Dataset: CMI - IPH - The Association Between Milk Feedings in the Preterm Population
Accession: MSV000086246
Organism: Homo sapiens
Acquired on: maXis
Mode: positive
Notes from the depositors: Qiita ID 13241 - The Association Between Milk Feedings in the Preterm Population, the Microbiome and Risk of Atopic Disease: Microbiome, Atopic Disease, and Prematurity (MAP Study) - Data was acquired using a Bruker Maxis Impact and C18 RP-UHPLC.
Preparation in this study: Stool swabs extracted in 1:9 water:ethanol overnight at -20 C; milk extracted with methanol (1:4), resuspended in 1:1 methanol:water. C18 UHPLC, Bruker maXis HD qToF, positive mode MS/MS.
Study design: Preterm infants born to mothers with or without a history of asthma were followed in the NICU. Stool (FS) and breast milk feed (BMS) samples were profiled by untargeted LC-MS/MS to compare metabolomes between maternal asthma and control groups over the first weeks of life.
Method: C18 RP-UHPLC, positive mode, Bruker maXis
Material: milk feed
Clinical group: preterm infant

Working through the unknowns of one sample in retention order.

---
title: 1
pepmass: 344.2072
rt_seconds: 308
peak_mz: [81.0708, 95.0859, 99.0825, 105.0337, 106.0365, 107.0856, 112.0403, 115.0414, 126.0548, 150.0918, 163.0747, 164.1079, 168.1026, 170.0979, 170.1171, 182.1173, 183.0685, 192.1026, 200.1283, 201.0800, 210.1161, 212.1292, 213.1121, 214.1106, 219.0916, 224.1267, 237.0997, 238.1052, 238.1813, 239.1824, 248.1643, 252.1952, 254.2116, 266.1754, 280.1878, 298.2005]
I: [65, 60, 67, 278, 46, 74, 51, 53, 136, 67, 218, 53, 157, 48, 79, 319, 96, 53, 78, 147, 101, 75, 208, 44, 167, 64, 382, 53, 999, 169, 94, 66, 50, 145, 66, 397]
Ion C17H30NO6+, likely [M+H]+ of C17H29NO6; structure open. Estimated probability 0.89.
Peak assignments: 266.1754 C15H24NO3+ (loss of C2H6O3); 254.2116 C15H28NO2+ (loss of C2H2O4); 248.1643 C15H22NO2+ (loss of C2H8O4); 238.1813 C14H24NO2+; 213.1121 C11H17O4+; 212.1292 C11H18NO3+; 200.1283 C10H18NO3+; 182.1173 C10H16NO2+; 170.1171 C9H16NO2+; 168.1026 C9H14NO2+; 164.1079 C10H14NO+; 163.0747 C10H11O2+; 150.0918 C9H12NO+; 126.0548 C6H8NO2+; 112.0403 C5H6NO2+; 107.0856 C8H11+; 105.0337 C7H5O+; 95.0859 C7H11+; 81.0708 C6H9+

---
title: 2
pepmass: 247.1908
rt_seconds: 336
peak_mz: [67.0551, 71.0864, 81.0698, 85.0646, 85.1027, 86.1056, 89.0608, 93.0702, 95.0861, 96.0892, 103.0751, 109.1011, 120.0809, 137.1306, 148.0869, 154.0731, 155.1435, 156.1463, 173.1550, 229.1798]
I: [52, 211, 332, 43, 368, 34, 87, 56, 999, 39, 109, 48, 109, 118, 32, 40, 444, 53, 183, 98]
Small ions: 155.1435 C10H19O+, 120.0809 C8H10N+, 103.0751 C5H11O2+.

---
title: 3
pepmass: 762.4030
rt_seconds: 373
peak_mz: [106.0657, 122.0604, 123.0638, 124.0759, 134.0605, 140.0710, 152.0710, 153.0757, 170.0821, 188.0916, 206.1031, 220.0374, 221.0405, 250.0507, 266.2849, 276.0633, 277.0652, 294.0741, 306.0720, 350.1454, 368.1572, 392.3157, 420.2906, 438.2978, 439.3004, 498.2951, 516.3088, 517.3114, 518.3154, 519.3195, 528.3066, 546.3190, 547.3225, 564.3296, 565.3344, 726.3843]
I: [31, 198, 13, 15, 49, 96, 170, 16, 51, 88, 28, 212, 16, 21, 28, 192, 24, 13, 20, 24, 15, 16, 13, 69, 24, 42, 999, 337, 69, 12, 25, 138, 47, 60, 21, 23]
Small ions: 152.0710 C8H10NO2+, 140.0710 C7H10NO2+, 122.0604 C7H8NO+.

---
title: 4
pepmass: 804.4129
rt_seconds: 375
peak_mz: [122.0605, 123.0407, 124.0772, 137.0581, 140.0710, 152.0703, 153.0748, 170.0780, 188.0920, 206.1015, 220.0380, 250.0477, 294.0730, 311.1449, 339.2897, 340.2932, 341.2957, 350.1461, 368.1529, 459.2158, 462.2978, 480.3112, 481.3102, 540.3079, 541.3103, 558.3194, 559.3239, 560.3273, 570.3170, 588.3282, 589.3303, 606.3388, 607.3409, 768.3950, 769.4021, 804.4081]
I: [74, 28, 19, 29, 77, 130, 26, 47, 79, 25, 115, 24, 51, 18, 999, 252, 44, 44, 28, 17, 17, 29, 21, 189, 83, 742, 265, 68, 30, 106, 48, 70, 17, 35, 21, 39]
Small ions: 140.0710 C7H10NO2+, 122.0605 C7H8NO+.

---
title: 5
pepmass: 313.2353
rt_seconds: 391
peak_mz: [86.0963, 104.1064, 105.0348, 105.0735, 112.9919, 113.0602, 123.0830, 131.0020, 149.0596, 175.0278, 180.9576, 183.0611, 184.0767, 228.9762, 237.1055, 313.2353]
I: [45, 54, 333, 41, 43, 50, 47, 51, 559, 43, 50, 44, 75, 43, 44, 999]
Small ions: 113.0602 C6H9O2+, 86.0963 C5H12N+.

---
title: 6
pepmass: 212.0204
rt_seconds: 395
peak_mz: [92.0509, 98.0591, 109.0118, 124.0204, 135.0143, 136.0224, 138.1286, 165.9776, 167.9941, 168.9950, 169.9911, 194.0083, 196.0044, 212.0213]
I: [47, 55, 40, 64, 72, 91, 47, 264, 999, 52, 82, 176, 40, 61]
Ion formula probably C9H10NOS2+. The call may need more than this one scan. Estimated probability 0.67.
Peak assignments: 212.0213 C9H10NOS2+ (precursor); 167.9941 C7H6NS2+ (loss of C2H4O); 165.9776 C7H4NS2+ (loss of C2H6O); 136.0224 C7H6NS+ (loss of C2H4OS)
Candidates for C9H9NOS2 [M+H]+, with the chance of each: 2-(1,3-benzothiazol-2-ylsulfanyl)ethanol, OCCSc1nc2ccccc2s1: 0.45; none of these: 0.55

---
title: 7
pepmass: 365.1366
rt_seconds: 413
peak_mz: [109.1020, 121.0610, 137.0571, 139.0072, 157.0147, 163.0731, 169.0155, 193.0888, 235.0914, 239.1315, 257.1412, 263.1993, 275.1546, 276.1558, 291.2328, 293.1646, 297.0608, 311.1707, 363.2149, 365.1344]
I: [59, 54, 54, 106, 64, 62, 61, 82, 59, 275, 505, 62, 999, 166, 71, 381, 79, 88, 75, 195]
The ion is C20H22NaO5+. A better scan would help confirm this. Much of the strong signal is not assigned to this ion.

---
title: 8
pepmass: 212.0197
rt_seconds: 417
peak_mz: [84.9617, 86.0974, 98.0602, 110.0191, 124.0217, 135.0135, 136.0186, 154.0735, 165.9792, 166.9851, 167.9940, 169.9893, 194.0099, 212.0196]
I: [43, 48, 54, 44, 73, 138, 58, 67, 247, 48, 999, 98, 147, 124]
Likely 2-(1,3-benzothiazol-2-ylsulfanyl)ethanol, OCCSc1nc2ccccc2s1 (C9H9NOS2, [M+H]+). Estimated probability 0.72.
Peak assignments: 212.0196 C9H10NOS2+ (precursor); 194.0099 C9H8NS2+ (loss of H2O); 167.9940 C7H6NS2+ (loss of C2H4O); 165.9792 C7H4NS2+ (loss of C2H6O); 135.0135 C7H5NS+•; 124.0217 C6H6NS+ (loss of C3H4OS); 98.0602 C5H8NO+
Candidates for C9H9NOS2 [M+H]+, with the chance of each: 2-(1,3-benzothiazol-2-ylsulfanyl)ethanol, OCCSc1nc2ccccc2s1: 0.72; 1-(1,3-benzothiazol-2-ylsulfanyl)ethanol, CC(O)Sc1nc2ccccc2s1: 0.03; 2-(2,1-benzothiazol-3-ylsulfanyl)ethanol, OCCSc1snc2ccccc12: 0.03; none of these: 0.22

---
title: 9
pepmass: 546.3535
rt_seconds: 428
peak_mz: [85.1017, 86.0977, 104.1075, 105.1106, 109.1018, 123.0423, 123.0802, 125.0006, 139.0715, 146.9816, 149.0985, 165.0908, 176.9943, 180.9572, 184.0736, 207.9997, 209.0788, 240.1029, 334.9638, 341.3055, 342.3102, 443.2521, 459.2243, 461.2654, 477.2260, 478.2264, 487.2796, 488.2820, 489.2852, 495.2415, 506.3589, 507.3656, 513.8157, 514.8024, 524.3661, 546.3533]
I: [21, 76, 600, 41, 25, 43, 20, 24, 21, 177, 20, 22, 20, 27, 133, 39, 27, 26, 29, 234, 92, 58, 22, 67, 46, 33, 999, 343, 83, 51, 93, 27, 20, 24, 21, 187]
Tentatively the lipid LPC 18:0 (C26H54NO7P, [M+Na]+). Estimated probability 0.52.
Peak assignments: 546.3533 C26H54NNaO7P+ (precursor); 487.2796 C23H45NaO7P+ (loss of C3H9N); 461.2654 C21H43NaO7P+ (loss of C5H11N); 341.3055 C21H41O3+; 146.9816 C2H5NaO4P+; 123.0423 C5H8NaO2+; 104.1075 C5H14NO+

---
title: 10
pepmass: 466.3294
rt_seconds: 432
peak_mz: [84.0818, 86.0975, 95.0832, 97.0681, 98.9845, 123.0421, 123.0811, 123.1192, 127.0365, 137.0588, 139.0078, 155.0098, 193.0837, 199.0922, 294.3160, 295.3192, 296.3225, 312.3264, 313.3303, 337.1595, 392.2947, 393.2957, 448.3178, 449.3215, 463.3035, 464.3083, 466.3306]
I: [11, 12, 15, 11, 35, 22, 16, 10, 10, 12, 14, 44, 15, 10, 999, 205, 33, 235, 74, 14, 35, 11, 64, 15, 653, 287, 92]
Ion formula probably C23H49NO6P+. The call may need more than this one scan. Estimated probability 0.77.
Peak assignments: 466.3306 C23H49NO6P+ (precursor); 312.3264 C20H42NO+; 294.3160 C20H40N+; 155.0098 C3H8O5P+

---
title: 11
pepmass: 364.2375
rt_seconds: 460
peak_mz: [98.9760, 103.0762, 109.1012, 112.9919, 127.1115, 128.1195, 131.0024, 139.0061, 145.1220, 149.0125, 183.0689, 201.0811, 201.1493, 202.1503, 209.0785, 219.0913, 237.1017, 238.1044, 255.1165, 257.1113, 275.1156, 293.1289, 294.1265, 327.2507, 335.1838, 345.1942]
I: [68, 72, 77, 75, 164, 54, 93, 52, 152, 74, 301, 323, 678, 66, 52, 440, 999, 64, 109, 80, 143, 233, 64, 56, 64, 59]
Small ions: 127.1115 C8H15O+, 109.1012 C8H13+.

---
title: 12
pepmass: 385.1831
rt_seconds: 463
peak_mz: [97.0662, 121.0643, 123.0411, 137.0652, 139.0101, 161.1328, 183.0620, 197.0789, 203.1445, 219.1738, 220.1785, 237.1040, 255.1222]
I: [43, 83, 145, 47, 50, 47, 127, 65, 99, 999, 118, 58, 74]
Not annotated.

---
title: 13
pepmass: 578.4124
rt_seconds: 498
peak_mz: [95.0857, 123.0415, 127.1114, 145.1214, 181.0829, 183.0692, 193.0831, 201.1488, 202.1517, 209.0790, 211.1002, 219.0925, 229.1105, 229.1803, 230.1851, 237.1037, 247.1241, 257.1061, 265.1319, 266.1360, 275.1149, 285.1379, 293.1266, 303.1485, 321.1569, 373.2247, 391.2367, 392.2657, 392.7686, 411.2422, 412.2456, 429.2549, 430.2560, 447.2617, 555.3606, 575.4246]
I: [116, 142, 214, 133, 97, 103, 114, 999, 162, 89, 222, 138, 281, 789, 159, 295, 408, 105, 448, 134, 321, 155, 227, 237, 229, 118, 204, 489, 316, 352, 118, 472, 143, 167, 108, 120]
Small ions: 95.0857 C7H11+.

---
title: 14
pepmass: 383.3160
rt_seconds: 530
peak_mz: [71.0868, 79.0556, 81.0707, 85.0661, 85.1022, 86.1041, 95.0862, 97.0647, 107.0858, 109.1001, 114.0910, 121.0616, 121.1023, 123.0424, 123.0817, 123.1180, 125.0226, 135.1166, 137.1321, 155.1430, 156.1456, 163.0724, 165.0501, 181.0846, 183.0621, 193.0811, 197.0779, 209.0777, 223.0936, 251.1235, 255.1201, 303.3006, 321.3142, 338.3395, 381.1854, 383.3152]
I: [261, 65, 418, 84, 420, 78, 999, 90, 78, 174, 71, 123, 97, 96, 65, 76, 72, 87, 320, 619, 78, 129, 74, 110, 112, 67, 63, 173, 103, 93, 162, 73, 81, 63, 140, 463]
Ion formula probably C23H43O4+. Estimated probability 0.87.
Peak assignments: 383.3152 C23H43O4+ (precursor); 155.1430 C10H19O+; 137.1321 C10H17+; 135.1166 C10H15+; 125.0226 C6H5O3+; 123.1180 C9H15+; 121.1023 C9H13+; 107.0858 C8H11+; 97.0647 C6H9O+; 95.0862 C7H11+; 85.1022 C6H13+; 81.0707 C6H9+

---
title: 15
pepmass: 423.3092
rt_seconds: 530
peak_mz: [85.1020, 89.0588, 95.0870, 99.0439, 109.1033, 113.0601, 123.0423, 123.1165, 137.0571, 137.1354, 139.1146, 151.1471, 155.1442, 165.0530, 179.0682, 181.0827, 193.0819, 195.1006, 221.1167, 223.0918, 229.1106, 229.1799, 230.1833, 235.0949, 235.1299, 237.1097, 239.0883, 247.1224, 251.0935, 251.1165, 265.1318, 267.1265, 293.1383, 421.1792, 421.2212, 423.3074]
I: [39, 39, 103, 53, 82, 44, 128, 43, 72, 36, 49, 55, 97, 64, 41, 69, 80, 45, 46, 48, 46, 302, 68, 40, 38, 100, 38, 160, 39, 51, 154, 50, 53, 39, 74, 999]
Small ions: 113.0601 C6H9O2+, 99.0439 C5H7O2+.

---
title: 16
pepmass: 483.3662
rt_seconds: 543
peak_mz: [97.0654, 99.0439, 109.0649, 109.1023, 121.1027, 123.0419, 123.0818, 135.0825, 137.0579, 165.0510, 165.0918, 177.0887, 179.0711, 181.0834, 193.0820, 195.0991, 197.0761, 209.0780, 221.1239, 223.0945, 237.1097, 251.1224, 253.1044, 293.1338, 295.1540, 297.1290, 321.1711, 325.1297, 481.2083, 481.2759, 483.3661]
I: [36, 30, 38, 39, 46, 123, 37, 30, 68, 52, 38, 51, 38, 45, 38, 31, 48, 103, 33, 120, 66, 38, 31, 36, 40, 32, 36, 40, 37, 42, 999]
Small ions: 165.0918 C10H13O2+, 109.0649 C7H9O+, 99.0439 C5H7O2+, 97.0654 C6H9O+.
